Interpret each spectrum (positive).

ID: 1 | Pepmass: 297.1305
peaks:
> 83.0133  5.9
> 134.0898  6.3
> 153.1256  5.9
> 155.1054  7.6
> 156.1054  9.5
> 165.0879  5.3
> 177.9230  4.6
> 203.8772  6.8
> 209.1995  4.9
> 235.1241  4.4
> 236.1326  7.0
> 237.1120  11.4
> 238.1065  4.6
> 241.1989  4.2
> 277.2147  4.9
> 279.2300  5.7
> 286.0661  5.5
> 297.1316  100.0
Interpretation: Precursor loses C5H8O4 to 165.0879. Ion formula probably C13H22NaO6+. This scan alone may not settle the call. Observed at 255 s.

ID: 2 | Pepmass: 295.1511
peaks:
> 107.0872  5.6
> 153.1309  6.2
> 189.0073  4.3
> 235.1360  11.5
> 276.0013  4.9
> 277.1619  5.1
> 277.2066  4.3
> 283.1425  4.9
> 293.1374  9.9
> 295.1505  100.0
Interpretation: Ion formula probably C14H24NaO5+. This scan alone may not settle the call. Observed at 258 s.

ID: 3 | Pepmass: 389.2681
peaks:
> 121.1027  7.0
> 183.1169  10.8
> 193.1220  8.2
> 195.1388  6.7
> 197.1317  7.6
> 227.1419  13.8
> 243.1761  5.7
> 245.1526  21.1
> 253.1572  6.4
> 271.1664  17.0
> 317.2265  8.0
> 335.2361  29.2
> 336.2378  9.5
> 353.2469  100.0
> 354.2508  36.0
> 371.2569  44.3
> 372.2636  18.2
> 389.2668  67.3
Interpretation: Precursor loses H2O to 371.2569, 2 H2O to 353.2469, 3 H2O to 335.2361. Tentatively 7-Ketodeoxycholic acid, CC(CCC(=O)O)C1CCC2C3C(=O)CC4CC(O)CCC4(C)C3CC(O)C12C (C24H38O5, [M+H-H2O]+). Likely class: Steroids and steroid derivatives. Confidence 0.70. Observed at 259 s.
Structure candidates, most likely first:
0.70 7-Ketodeoxycholic acid, CC(CCC(=O)O)C1CCC2C3C(=O)CC4CC(O)CCC4(C)C3CC(O)C12C as [M+H-H2O]+
0.04 CC(CCC(=O)O)C1CCC2C3=CCC4CC(O)CCC4(C)C3=CC(O)C21C as [M+H]+
0.26 something else

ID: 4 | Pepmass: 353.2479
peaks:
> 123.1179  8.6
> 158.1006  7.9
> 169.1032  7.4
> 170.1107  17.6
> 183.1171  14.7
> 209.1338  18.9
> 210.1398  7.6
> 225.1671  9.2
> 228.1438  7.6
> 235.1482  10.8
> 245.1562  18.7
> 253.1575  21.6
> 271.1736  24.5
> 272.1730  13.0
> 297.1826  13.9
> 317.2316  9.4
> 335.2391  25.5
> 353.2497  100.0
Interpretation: Unknown. Observed at 259 s.

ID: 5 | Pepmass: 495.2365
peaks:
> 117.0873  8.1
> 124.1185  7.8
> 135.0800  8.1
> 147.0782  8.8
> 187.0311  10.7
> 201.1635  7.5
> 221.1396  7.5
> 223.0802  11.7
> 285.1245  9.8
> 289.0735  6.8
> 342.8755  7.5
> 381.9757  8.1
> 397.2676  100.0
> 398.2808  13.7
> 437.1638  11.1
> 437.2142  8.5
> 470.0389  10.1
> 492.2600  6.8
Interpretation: Ion formula probably C27H36NaO7+. This ion alone may not settle the call. Some main peaks are unassigned, so the spectrum may be mixed. Observed at 265 s.

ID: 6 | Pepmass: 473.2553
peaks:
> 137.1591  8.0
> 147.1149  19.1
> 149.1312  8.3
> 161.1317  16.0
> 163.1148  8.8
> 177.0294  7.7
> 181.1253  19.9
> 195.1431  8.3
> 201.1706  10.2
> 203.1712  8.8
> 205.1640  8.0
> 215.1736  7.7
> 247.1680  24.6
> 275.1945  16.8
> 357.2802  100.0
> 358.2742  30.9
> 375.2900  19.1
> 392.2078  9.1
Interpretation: C24H41O7S+; most likely C24H40O7S as [M+H]+. No structure assigned. Likely class: Steroids and steroid derivatives. Confidence 0.83. Observed at 266 s.

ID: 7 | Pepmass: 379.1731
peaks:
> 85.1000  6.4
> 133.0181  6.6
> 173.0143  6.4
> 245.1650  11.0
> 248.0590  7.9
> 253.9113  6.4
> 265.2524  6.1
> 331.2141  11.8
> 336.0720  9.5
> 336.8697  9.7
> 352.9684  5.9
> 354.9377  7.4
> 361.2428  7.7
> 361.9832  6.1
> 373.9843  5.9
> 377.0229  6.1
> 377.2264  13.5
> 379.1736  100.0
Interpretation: Ion formula probably C18H28NaO7+. This scan alone may not settle the call. Observed at 269 s.

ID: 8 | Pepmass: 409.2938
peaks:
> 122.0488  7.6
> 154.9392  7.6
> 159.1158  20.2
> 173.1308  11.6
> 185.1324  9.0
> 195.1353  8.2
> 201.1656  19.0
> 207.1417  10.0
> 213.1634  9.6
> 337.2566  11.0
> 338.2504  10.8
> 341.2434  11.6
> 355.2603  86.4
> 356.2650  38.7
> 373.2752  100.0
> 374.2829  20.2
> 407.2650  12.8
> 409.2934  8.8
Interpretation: Precursor loses 3 H2O to 355.2603. Main product ions: 373.2752 C24H37O3+, 355.2603 C24H35O2+. [M+H]+ of C24H40O5; a weak lead is Muricholic acid, CC(CCC(=O)O)C1CCC2C3C(O)C(O)C4CC(O)CCC4(C)C3CCC12C or something close to it. Confidence 0.56. Observed at 270 s.
Structure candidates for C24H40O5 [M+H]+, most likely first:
0.14 Muricholic acid, CC(CCC(=O)O)C1CCC2C3C(O)C(O)C4CC(O)CCC4(C)C3CCC12C
0.06 1,3,12-Trihydroxycholan-24-oic acid, CC(CCC(=O)O)C1CCC2C3CCC4CC(O)CC(O)C4(C)C3CC(O)C12C
0.05 1beta,3alpha,7alpha-Trihydroxy-5beta-cholan-24-oic Acid, CC(CCC(=O)O)C1CCC2C3C(O)CC4CC(O)CC(O)C4(C)C3CCC12C
0.03 cholic acid, CC(CCC(=O)O)C1CCC2C3C(O)CC4CC(O)CCC4(C)C3CC(O)C12C
0.72 something else

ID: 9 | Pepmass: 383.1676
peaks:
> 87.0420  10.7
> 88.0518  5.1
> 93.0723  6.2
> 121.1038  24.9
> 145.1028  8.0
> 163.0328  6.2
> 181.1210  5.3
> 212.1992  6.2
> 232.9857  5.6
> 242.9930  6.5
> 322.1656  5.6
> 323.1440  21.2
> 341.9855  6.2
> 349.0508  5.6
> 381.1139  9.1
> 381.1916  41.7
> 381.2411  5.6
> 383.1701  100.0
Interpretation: Unknown. Observed at 275 s.

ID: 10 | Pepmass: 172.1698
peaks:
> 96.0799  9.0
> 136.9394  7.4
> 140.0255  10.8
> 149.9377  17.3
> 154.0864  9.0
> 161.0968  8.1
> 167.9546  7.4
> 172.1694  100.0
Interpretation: Ion formula probably C10H22NO+. Observed at 276 s.

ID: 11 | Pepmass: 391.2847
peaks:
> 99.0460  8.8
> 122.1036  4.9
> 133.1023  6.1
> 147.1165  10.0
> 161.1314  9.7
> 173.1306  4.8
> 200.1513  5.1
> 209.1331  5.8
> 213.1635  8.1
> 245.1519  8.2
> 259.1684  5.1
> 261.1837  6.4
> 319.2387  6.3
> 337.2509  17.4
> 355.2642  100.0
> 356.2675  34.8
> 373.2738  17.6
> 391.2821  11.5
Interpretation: Precursor loses H2O to 373.2738, 2 H2O to 355.2642, 3 H2O to 337.2509. Likely cholic acid, CC(CCC(=O)O)C1CCC2C3C(O)CC4CC(O)CCC4(C)C3CC(O)C12C or a close isomer (C24H40O5, [M+H-H2O]+). Confidence 0.73. Observed at 278 s.
Structure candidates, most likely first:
0.35 cholic acid, CC(CCC(=O)O)C1CCC2C3C(O)CC4CC(O)CCC4(C)C3CC(O)C12C as [M+H-H2O]+
0.04 CC(CCC(=O)O)C1CCC2C3CCC4CC(O)CCC4(C)C34OC4CC12C as [M+H]+
0.04 3beta-Hydroxy-11-oxo-5beta-cholan-24-oic Acid, CC(CCC(=O)O)C1CCC2C3CCC4CC(O)CCC4(C)C3C(=O)CC12C as [M+H]+
0.04 CC(CCC(=O)O)C1CCC2C3C(O)CC4CC(O)CCC4(C)C3C(O)CC12C as [M+H-H2O]+
0.04 3alpha,12alpha,15alpha-Trihydroxy-5beta-cholan-24-oic Acid, CC(CCC(=O)O)C1CC(O)C2C3CCC4CC(O)CCC4(C)C3CC(O)C12C as [M+H-H2O]+
0.49 something else

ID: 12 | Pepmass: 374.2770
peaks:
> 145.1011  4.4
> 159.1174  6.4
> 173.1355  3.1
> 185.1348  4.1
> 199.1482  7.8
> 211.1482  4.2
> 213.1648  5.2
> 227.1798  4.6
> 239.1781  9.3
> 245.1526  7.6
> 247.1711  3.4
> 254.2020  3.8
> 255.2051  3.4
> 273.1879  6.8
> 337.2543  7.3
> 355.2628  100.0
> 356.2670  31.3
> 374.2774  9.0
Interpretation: Ion formula probably C24H37O3+. The selected precursor is its M+1 isotope peak. Confidence 0.82. Observed at 279 s.

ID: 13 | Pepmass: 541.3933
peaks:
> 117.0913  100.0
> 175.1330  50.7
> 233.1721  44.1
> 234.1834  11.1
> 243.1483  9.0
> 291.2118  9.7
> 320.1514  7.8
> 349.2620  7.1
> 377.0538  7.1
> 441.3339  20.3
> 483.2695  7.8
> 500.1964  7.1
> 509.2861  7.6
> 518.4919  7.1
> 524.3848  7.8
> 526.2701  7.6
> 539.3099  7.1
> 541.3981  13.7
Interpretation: Likely PPG (9), CC(O)COC(C)COC(C)COC(C)COC(C)COC(C)COC(C)COC(C)COC(C)CO (C27H56O10, [M+H]+). Likely class: Organooxygen compounds. Confidence 0.83. Observed at 280 s.
Structure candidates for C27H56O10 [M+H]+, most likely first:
0.83 PPG (9), CC(O)COC(C)COC(C)COC(C)COC(C)COC(C)COC(C)COC(C)COC(C)CO
0.17 something else

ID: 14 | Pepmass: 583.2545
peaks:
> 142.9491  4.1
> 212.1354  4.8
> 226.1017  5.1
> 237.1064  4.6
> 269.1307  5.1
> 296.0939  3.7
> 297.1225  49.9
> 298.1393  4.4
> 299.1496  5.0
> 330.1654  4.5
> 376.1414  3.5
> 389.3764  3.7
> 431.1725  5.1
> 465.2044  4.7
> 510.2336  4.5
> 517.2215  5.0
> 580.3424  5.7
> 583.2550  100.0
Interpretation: Ion formula probably C33H35N4O6+. Confidence 0.79. Observed at 282 s.

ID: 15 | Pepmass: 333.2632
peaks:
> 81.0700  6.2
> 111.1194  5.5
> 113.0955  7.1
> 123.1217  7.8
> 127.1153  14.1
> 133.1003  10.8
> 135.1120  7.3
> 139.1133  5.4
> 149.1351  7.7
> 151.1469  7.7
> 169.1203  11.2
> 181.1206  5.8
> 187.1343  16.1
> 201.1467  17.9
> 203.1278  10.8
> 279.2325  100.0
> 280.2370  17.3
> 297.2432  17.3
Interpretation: Precursor loses 3 H2O to 279.2325. C18H37O5+; most likely C18H36O5 as [M+H]+. No structure assigned. This scan alone may not settle the call. Confidence 0.76. Observed at 284 s.

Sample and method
Species: Homo sapiens
Acquired on: maXis
Study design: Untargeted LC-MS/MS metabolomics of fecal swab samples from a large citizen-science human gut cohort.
Material: feces
Clinical group: unhealthy (not otherwise specified)
Extract: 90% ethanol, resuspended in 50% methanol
Title: AmericanGut3K dataset
Accession: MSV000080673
